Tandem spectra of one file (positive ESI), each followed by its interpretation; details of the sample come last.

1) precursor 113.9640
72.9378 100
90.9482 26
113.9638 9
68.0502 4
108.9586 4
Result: Reads as iron adduct ion (FeC2H4NO+). Confidence 0.97. Eluted at 17.1 min.

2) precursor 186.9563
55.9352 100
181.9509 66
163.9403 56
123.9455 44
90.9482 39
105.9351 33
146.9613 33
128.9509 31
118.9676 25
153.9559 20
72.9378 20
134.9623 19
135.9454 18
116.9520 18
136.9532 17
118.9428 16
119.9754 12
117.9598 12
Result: Reads as inorganic or metal-containing ion. Confidence 0.80. Eluted at 17.1 min.

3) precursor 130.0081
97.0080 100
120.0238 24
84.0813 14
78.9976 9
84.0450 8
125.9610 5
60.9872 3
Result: Reads as aluminium adduct ion (AlC3H5NO3+). Confidence 0.52. Eluted at 17.1 min.

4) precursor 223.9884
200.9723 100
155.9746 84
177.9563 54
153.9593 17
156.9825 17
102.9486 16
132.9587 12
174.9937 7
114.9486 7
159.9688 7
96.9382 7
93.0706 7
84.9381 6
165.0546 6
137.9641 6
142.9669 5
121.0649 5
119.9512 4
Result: Reads as inorganic or metal-containing ion. Confidence 0.80. Eluted at 17.1 min.

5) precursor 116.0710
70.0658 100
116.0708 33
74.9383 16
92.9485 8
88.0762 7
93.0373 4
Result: [M+H]+ of C5H9NO2; probably Proline, O=C(O)C1CCCN1 or a near isomer. Confidence 0.71. Eluted at 17.1 min.
Candidates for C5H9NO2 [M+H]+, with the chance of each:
0.35 Proline, O=C(O)C1CCCN1
0.65 none of these
Fragment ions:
70.0658 C4H8N+ (CH2O2 lost)
88.0762 C4H10NO+ (CO lost)
116.0708 C5H10NO2+ precursor

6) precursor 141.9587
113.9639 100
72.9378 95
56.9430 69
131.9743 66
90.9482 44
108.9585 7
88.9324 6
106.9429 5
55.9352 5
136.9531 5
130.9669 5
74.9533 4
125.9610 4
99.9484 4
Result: Reads as inorganic or metal-containing ion. Confidence 0.80. Eluted at 17.1 min.

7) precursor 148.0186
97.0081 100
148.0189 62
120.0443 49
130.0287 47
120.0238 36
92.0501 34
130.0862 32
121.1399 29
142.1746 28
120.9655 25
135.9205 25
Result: Neutral losses: CO to 120.0238. Eluted at 17.1 min.

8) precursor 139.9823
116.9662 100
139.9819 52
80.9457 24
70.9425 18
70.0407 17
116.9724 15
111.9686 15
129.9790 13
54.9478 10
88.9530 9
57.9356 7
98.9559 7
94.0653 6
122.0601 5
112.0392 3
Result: Reads as inorganic or metal-containing ion. Confidence 0.80. Eluted at 17.1 min.

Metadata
Species: Homo sapiens
Study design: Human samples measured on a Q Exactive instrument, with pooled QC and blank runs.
Run details: method: Q Exactive
Title: data grenoble-08-06-2020-blabla
Tags: chu
